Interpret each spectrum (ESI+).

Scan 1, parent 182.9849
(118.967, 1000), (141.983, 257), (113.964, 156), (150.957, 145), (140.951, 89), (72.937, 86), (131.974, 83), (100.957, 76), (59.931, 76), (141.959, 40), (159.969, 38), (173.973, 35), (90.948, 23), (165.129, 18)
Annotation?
Likely inorganic or metal-containing ion. Confidence 0.80. RT = 5.4 min

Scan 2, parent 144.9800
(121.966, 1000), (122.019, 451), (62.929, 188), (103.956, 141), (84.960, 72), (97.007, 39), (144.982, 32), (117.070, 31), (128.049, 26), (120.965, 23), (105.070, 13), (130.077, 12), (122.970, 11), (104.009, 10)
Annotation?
Likely inorganic or metal-containing ion. Confidence 0.80. RT = 5.4 min

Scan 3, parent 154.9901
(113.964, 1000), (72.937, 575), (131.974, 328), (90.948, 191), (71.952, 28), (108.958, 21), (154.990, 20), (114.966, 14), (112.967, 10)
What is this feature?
Likely inorganic or metal-containing ion. Confidence 0.80. RT = 5.5 min

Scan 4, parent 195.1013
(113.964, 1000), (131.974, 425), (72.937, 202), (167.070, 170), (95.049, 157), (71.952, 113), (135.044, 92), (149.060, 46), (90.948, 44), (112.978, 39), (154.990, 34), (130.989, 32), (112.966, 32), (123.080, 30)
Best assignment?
Likely formula C11H14O3 ([M+H]+, ion C11H15O3+). Some main peaks are unassigned, so the spectrum may be mixed. RT = 5.6 min

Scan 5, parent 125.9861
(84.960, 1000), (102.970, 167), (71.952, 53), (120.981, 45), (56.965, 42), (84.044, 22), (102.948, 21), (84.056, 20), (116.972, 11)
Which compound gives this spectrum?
Probably not a sample metabolite as such: calcium adduct ion, CaC3H4NO2+. Confidence 0.65. RT = 5.6 min

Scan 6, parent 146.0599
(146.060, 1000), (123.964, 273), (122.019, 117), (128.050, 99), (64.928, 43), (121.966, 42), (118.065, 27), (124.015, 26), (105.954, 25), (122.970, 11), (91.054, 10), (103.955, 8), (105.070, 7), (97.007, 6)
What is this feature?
The ion is C9H8NO+. RT = 5.6 min

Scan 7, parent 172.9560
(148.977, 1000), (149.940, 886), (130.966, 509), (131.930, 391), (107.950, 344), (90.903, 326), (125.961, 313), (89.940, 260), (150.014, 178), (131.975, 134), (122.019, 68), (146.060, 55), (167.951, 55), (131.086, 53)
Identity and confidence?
Likely inorganic or metal-containing ion. Confidence 0.80. RT = 5.6 min

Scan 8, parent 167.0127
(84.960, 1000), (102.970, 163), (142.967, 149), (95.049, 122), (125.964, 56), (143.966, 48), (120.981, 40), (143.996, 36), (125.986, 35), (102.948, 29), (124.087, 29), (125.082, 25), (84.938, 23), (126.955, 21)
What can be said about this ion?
Likely inorganic or metal-containing ion. Confidence 0.80. RT = 5.7 min

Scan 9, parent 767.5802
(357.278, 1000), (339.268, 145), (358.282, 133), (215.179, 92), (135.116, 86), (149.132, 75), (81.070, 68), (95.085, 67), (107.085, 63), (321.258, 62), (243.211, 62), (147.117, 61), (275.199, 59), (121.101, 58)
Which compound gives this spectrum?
Tentatively CC(CCC(=O)OC1CCC2(C)C(CCC3C2CC(O)C2(C)C(C(C)CCC(=O)O)CCC32)C1)C1CCC2C3CCC4CC(O)CCC4(C)C3CC(O)C12C or a related isomer (C48H78O7, [M+H]+). Class: Steroids and steroid derivatives. Confidence 0.51. RT = 5.8 min.
Peaks:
- 81.070 = C6H9+
- 95.085 = C7H11+
- 107.085 = C8H11+
- 121.101 = C9H13+
- 135.116 = C10H15+
- 147.117 = C11H15+
- 149.132 = C11H17+
- 215.179 = C16H23+
- 243.211 = C18H27+
- 275.199 = C18H27O2+
- 321.258 = C24H33+
- 339.268 = C24H35O+
- 357.278 = C24H37O2+

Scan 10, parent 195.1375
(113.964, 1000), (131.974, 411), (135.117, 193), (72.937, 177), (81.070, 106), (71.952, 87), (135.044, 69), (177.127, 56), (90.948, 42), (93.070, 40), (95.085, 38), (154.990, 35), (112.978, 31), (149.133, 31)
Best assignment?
Likely formula C12H18O2 ([M+H]+, ion C12H19O2+). Some main peaks are unassigned, so the spectrum may be mixed. RT = 5.8 min

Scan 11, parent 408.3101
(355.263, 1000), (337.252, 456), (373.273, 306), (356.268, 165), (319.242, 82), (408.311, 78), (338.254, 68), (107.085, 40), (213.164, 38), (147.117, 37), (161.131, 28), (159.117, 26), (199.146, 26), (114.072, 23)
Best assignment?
Likely 7alpha-hydroxy-3-oxo-5beta-cholan-24-oate, CC(CCC(=O)O)C1CCC2C3C(O)CC4CC(=O)CCC4(C)C3CCC12C or a close isomer (C24H38O4, [M+NH4]+). Class: Steroids and steroid derivatives. Confidence 0.83. RT = 5.8 min.
Ranked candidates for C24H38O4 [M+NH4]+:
- 12alpha-hydroxy-3-oxo-5beta-cholan-24-oate, CC(CCC(=O)O)C1CCC2C3CCC4CC(=O)CCC4(C)C3CC(O)C12C: 0.28
- 7alpha-hydroxy-3-oxo-5beta-cholan-24-oate, CC(CCC(=O)O)C1CCC2C3C(O)CC4CC(=O)CCC4(C)C3CCC12C: 0.21
- CC(CCC(=O)O)C1CCC2C3CC(=O)C4CC(O)CCC4(C)C3CCC12C: 0.03
- not listed: 0.48
Peaks:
- 319.242 = C24H31+ loss of H11NO4
- 337.252 = C24H33O+ loss of H9NO3
- 355.263 = C24H35O2+ loss of 2 H2O + NH3
- 373.273 = C24H37O3+ loss of H2O + NH3
- 408.311 = C24H42NO4+ (precursor)

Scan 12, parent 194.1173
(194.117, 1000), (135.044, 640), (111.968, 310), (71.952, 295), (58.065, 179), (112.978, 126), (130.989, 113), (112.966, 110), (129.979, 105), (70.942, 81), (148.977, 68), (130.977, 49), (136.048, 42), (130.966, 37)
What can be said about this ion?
Likely formula C11H16NO2 ([M]+, ion C11H16NO2+). RT = 5.8 min

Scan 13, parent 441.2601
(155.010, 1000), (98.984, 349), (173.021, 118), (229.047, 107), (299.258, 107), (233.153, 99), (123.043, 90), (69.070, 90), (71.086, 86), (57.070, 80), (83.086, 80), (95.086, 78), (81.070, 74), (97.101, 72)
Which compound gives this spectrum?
Tentatively the lipid LPG O-14:1 (C20H41O8P, [M+H]+). Confidence 0.62. RT = 5.9 min.
Peaks:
- 57.070 = C4H9+
- 69.070 = C5H9+
- 71.086 = C5H11+
- 81.070 = C6H9+
- 83.086 = C6H11+
- 95.086 = C7H11+
- 97.101 = C7H13+
- 98.984 = H4O4P+
- 123.043 = C7H7O2+
- 155.010 = C3H8O5P+
- 173.021 = C3H10O6P+
- 229.047 = C6H14O7P+
- 233.153 = C15H21O2+
- 299.258 = C18H35O3+

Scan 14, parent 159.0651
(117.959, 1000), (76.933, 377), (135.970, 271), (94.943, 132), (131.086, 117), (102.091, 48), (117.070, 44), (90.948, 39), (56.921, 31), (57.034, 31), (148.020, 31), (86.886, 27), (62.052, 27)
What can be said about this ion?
Likely inorganic or metal-containing ion. Confidence 0.80. RT = 5.9 min

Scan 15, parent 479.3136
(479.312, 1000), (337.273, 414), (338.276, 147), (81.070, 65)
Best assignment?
Best ion formula, uncertain: C29H44NaO4+. Another ion of the same compound would help confirm this. Confidence 0.53. RT = 5.9 min.
Peaks:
- 81.070 = C6H9+
- 337.273 = C21H37O3+
- 479.312 = C29H44NaO4+ (precursor)

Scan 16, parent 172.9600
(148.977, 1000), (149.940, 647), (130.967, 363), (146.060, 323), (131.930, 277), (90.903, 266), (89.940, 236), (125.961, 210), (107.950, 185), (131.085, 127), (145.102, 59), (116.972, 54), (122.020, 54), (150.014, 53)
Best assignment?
Likely inorganic or metal-containing ion. Confidence 0.80. RT = 5.9 min

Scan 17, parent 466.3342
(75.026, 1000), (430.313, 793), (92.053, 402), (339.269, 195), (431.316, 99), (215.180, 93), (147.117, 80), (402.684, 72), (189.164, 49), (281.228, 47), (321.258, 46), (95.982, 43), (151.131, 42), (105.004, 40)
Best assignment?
Tentatively CSCCNC(=O)CCC(C)C1CCC2C3CCC4CC(O)CCC4(C)C3CC(O)C12C or a related isomer (C27H47NO3S, [M+H]+). Class: Steroids and steroid derivatives. Confidence 0.52. RT = 5.9 min.
Ranked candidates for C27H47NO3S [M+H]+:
- CSCCNC(=O)CCC(C)C1CCC2C3CCC4CC(O)CCC4(C)C3CC(O)C12C: 0.39
- CSCCNC(=O)CCC(C)C1CCC2C3C(O)CC4CC(O)CCC4(C)C3CCC12C: 0.19
- not listed: 0.42
Peaks:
- 75.026 = C3H7S+
- 92.053 = C3H10NS+
- 147.117 = C11H15+
- 189.164 = C14H21+
- 215.180 = C16H23+
- 321.258 = C24H33+
- 430.313 = C27H44NOS+ loss of 2 H2O

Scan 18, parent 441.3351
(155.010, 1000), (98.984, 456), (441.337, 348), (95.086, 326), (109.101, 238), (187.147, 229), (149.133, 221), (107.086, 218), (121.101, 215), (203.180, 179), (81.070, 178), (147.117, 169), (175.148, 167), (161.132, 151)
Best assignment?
The ion is C29H45O3+. This scan alone may not settle the call. Confidence 0.96. RT = 6.0 min.
Peaks:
- 81.070 = C6H9+
- 95.086 = C7H11+
- 107.086 = C8H11+
- 109.101 = C8H13+
- 121.101 = C9H13+
- 147.117 = C11H15+
- 149.133 = C11H17+
- 161.132 = C12H17+
- 175.148 = C13H19+
- 187.147 = C14H19+
- 203.180 = C15H23+
- 441.337 = C29H45O3+ (precursor)

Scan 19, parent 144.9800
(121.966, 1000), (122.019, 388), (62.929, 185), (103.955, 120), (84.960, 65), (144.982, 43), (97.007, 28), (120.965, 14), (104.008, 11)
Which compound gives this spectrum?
Likely inorganic or metal-containing ion. Confidence 0.80. RT = 6.0 min

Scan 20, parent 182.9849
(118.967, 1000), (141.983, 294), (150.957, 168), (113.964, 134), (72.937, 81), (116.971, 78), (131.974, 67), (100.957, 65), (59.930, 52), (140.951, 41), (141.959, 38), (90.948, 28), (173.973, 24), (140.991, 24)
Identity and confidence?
Likely inorganic or metal-containing ion. Confidence 0.80. RT = 6.0 min

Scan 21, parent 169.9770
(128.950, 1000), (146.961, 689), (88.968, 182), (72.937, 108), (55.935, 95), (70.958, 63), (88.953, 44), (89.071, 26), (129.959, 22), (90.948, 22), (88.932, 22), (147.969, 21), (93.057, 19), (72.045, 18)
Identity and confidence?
Likely inorganic or metal-containing ion. Confidence 0.80. RT = 6.0 min

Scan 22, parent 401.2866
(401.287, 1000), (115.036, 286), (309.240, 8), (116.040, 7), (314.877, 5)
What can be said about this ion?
Best ion formula, uncertain: C20H42NaO6+. Confidence 0.68. RT = 6.0 min.
Peaks:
- 115.036 = C3H8NaO3+
- 401.287 = C20H42NaO6+ (precursor)

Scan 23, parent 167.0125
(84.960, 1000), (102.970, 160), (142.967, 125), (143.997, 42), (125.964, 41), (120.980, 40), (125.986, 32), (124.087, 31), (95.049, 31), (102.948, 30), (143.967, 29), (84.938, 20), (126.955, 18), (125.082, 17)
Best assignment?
Likely inorganic or metal-containing ion. Confidence 0.80. RT = 6.1 min

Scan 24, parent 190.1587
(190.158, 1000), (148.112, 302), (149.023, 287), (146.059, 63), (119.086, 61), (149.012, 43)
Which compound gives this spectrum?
Best ion formula, uncertain: C13H20N+. RT = 6.2 min

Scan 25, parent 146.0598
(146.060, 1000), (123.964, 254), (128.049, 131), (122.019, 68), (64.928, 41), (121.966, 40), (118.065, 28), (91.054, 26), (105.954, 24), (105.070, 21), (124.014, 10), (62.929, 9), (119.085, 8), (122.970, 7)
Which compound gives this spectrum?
The ion is C9H8NO+. RT = 6.2 min

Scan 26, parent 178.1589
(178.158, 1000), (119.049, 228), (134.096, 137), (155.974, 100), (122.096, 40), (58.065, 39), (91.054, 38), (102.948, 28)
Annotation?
Best ion formula, uncertain: C12H20N+. RT = 6.2 min

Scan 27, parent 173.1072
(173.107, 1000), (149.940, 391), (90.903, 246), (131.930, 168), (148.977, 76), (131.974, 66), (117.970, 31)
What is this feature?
Likely inorganic or metal-containing ion. Confidence 0.80. RT = 6.3 min

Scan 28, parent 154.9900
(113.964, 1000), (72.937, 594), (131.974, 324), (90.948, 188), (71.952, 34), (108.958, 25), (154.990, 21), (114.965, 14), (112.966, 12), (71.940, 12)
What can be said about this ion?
Likely inorganic or metal-containing ion. Confidence 0.80. RT = 6.3 min

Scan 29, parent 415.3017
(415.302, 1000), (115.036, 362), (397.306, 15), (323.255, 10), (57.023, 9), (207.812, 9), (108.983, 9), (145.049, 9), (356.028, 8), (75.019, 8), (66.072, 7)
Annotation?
Best ion formula, uncertain: C21H44NaO6+. This scan alone may not settle the call. Confidence 0.88. RT = 6.4 min.
Peaks:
- 115.036 = C3H8NaO3+
- 415.302 = C21H44NaO6+ (precursor)

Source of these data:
Organism: Rattus
Instrument: Q Exactive
Preparation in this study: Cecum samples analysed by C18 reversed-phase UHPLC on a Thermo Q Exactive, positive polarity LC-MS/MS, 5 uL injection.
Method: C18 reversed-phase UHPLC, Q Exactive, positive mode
Material: cecum
Project: SEED - Rat Cecum
Accession: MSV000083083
